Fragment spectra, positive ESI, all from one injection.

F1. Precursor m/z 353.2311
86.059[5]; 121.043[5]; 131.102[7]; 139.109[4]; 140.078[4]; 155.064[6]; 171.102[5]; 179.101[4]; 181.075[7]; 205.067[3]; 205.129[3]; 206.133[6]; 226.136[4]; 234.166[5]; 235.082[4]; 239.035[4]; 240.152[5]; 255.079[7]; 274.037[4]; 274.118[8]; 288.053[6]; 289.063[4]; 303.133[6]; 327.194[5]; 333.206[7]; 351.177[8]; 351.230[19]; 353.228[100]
Fragments with one fitting formula: 86.059 C4H8NO+. Formula: undetermined. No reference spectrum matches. tR 3.2 min.

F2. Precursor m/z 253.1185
86.096[41] "C5H12N+ (loss of C7H5NO4)"; 94.029[28] "C5H4NO+ (loss of C7H13NO3)"; 112.032[6]; 122.022[20]; 125.014[10]; 132.882[9]; 144.057[6]; 151.114[6]; 153.102[6] "C8H13N2O+ (loss of C4H4O3)"; 159.087[10]; 189.099[21]; 193.132[12]; 195.126[7]; 206.167[8]; 207.112[100] "C11H15N2O2+ (loss of CH2O2)"; 208.102[8]; 212.152[8]; 226.051[8]; 235.133[9]; 239.048[6]; 251.182[8]; 253.116[18] "C12H17N2O4+ precursor"
C12H17N2O4+; most likely C12H16N2O4 as [M+H]+. No structure assigned. Confidence 0.87. tR 3.3 min.

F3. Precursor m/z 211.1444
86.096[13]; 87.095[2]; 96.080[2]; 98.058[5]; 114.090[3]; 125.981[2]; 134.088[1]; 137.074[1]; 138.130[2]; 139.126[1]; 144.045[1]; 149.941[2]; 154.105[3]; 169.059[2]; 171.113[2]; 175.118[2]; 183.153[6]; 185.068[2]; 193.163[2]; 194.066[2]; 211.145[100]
C11H19N2O2+; most likely C11H18N2O2 as [M+H]+. No structure assigned. tR 3.1 min.

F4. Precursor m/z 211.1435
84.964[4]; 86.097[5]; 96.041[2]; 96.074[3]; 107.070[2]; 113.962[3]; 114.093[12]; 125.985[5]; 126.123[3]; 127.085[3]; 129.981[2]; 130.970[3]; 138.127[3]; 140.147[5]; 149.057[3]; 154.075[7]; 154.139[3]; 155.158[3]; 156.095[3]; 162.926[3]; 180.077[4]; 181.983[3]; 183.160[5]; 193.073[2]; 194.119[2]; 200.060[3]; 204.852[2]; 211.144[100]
Ion formula probably C11H19N2O2+. tR 3.3 min.

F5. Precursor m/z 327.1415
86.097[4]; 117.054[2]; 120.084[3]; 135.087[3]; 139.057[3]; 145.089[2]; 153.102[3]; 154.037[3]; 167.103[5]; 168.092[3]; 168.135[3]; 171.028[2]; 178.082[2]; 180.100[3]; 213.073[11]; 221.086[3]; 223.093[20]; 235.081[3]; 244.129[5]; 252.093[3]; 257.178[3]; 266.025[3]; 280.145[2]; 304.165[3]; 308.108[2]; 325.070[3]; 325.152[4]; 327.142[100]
Fragments with one fitting formula: 117.054 C5H9O3+, 86.097 C5H12N+. Formula: undetermined. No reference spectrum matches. tR 3.1 min.

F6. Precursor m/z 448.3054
76.039[56] "C2H6NO2+"; 125.102[8]; 126.053[8]; 133.065[10] "C9H9O+"; 134.066[12]; 143.087[12] "C11H11+"; 145.102[10] "C11H13+"; 159.079[8] "C11H11O+"; 159.113[8]; 173.092[13]; 175.112[14] "C12H15O+"; 188.143[9] "C13H18N+"; 192.109[8]; 197.129[7]; 201.124[14]; 227.138[9]; 229.162[8]; 239.165[9] "C14H23O3+"; 291.100[9]; 319.226[11] "C20H31O3+ (loss of C6H11NO2)"; 337.255[27]; 355.264[100] "C24H35O2+ (loss of C2H7NO3)"; 356.268[20]; 357.277[12] "C24H37O2+ (loss of C2H5NO3)"; 373.278[11]; 414.319[7]; 430.295[58] "C26H40NO4+ (loss of H2O)"; 431.296[33]
C26H42NO5+; most likely C26H41NO5 as [M+H]+. No structure assigned. Confidence 0.84. tR 3.4 min.
Possible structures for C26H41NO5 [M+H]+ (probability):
7-oxo-glycolithocholate, CC(CCC(=O)NCC(=O)O)C1CCC2C3C(=O)CC4CC(O)CCC4(C)C3CCC12C, p=0.10
CC(CCC(=O)NCC(=O)O)C1CCC2C3CC(=O)C4CC(O)CCC4(C)C3CCC12C (in silico), p=0.07
something else, p=0.83

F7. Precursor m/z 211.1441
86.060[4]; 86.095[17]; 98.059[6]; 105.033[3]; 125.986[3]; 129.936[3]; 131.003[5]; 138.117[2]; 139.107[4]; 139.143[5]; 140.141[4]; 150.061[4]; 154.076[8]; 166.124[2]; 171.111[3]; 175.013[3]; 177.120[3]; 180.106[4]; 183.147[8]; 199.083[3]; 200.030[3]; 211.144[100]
Ion formula C11H19N2O2+; adduct and structure open. tR 3.3 min.

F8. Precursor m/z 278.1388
84.959[4]; 85.065[23] "C5H9O+ (loss of C10H11NO3)"; 91.052[9]; 95.087[7]; 105.072[5]; 107.086[4]; 120.080[100]; 121.085[4]; 140.070[5] "C7H10NO2+ (loss of C8H10O2)"; 150.114[5]; 152.993[4]; 166.086[55] "C9H12NO2+ (loss of C6H8O2)"; 196.938[5]; 201.938[4]; 204.138[4]; 215.048[3]; 221.120[4]; 223.102[5]; 224.090[5] "C11H14NO4+ (loss of C4H6)"; 232.135[16]; 233.138[6]; 240.064[4]; 254.075[4]; 259.135[4]; 271.075[5]; 276.279[9]
C15H20NO4+; most likely C15H19NO4 as [M+H]+. No structure assigned. A better scan would help confirm this. Confidence 0.92. tR 3.4 min.

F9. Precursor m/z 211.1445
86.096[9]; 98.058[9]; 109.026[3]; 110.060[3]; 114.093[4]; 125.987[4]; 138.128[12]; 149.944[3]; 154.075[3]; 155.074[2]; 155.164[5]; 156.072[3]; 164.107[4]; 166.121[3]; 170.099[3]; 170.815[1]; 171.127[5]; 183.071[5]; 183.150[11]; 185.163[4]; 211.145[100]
Tentatively Cyclo(proline-leucine), CC(C)CC1NC(=O)C2CCCN2C1=O or a related isomer (C11H18N2O2, [M+H]+). tR 3.3 min.

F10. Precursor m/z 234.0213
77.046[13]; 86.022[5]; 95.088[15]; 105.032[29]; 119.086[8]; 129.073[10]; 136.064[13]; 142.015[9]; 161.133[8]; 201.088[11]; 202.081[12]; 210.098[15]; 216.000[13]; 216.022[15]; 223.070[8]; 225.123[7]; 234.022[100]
Ion formula C11H8NO3S+; adduct and structure open. A better scan would help confirm this. tR 3.1 min.

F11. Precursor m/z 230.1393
83.058[6]; 85.062[46]; 86.096[24] "C5H12N+ (loss of C6H8O4)"; 87.100[16]; 99.078[8]; 118.085[87] "C5H12NO2+ (loss of C6H8O2)"; 119.088[16]; 143.082[11]; 181.092[55]; 182.103[14]; 184.132[100] "C10H18NO2+ (loss of CH2O2)"; 185.121[10]; 186.149[10] "C10H20NO2+ (loss of CO2)"; 200.071[5]; 211.064[11]; 215.114[15]
C11H20NO4+; most likely C11H19NO4 as [M+H]+. No structure assigned. A better scan would help confirm this. Confidence 0.78. tR 3.2 min.

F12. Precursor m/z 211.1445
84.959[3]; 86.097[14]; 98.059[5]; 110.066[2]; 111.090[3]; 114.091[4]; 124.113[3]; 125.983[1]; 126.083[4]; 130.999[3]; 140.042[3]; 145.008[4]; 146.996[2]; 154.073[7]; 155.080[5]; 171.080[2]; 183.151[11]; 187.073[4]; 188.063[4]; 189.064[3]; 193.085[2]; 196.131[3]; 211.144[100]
Tentatively Cyclo(proline-leucine), CC(C)CC1NC(=O)C2CCCN2C1=O or a related isomer (C11H18N2O2, [M+H]+). tR 3.4 min.

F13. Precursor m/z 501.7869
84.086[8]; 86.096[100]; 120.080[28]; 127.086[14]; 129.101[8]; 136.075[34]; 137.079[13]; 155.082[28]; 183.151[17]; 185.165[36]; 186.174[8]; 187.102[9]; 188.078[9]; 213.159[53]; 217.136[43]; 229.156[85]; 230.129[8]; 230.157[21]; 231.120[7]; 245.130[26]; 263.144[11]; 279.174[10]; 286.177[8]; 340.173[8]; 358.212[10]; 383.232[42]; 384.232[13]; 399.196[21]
Fragments with one fitting formula: 86.096 C5H12N+. Formula: undetermined. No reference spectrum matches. tR 2.9 min.

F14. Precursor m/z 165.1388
82.064[31] "C5H8N+ (loss of C5H9N)"; 84.959[6]; 93.070[7] "C7H9+ (loss of C3H8N2)"; 96.083[28]; 98.104[7]; 99.030[12]; 104.013[9]; 110.096[6] "C7H12N+ (loss of C3H5N)"; 111.118[48] "C8H15+ (loss of C2H2N2)"; 116.031[14]; 120.078[26]; 121.103[12]; 123.103[10]; 132.964[7]; 136.094[5]; 138.128[100] "C9H16N+ (loss of HCN)"; 139.128[25]; 147.024[7]; 156.035[17]; 165.138[51] "C10H17N2+ precursor"
C10H17N2+; most likely C10H16N2 as [M+H]+. No structure assigned. A better scan would help confirm this. Confidence 0.80. tR 3.3 min.

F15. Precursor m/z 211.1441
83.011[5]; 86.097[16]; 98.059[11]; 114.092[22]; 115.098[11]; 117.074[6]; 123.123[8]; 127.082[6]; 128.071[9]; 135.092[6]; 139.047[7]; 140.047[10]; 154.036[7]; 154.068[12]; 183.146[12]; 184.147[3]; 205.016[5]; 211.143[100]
Tentatively Cyclo(proline-leucine), CC(C)CC1NC(=O)C2CCCN2C1=O or a related isomer (C11H18N2O2, [M+H]+). tR 3.0 min.

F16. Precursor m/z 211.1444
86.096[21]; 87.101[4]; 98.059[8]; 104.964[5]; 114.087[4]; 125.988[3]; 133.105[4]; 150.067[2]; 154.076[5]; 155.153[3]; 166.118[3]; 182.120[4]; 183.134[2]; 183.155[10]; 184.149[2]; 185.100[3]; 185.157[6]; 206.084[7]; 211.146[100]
Fragments with one fitting formula: 155.153 C9H19N2+, 86.096 C5H12N+. Formula: undetermined. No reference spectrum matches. tR 3.2 min.

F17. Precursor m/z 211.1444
80.047[3]; 84.960[3]; 86.096[39] "C5H12N+ (loss of C6H7NO2)"; 91.056[3]; 96.056[5]; 97.032[5]; 98.059[2] "C5H8NO+ (loss of C6H11NO)"; 105.068[3]; 108.042[2]; 110.058[4]; 113.069[3]; 122.100[4]; 126.062[3]; 136.114[6]; 138.127[11] "C9H16N+ (loss of C2H3NO2)"; 151.046[4]; 154.075[7]; 155.153[4] "C9H19N2+ (loss of C2O2)"; 164.108[12]; 165.131[4]; 166.120[4]; 182.117[20] "C10H16NO2+ (loss of CH3N)"; 183.148[11] "C10H19N2O+ (loss of CO)"; 184.152[3]; 193.168[4]; 201.085[4]; 206.063[2]; 211.145[100] "C11H19N2O2+ precursor"
C11H19N2O2+; most likely C11H18N2O2 as [M+H]+. No structure assigned. Class: Carboxylic acids and derivatives. Confidence 0.81. tR 3.1 min.

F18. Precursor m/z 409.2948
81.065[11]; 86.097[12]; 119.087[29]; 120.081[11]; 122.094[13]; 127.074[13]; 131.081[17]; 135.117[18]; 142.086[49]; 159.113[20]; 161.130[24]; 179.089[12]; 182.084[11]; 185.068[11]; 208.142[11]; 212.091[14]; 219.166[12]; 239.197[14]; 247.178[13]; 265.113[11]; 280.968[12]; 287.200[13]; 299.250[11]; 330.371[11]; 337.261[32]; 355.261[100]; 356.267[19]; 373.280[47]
Precursor loses 3 H2O to 355.261. Fragments with one fitting formula: 135.117 C10H15+, 86.097 C5H12N+. Formula: undetermined. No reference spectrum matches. tR 3.4 min.

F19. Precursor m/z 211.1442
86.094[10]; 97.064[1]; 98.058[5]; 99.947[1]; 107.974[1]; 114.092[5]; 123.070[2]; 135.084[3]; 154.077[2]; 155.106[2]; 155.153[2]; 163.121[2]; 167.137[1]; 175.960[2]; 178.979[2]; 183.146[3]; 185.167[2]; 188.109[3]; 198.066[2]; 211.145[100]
Ion formula C11H19N2O2+; adduct and structure open. tR 3.1 min.

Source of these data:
Source given for the study: Homo sapiens
Instrument: maXis
Sample: medium: reinforced clostridial medium; strain: Ralstonia sp. 5 2 56FAA; material: culture supernatant; method: C18 reverse phase, positive ESI, maXis Impact HD; setting: aerobic; extract: SPE, 100% methanol elution
Data set: HMP cultures full set
Tags: bacteria, cultures, gut
MassIVE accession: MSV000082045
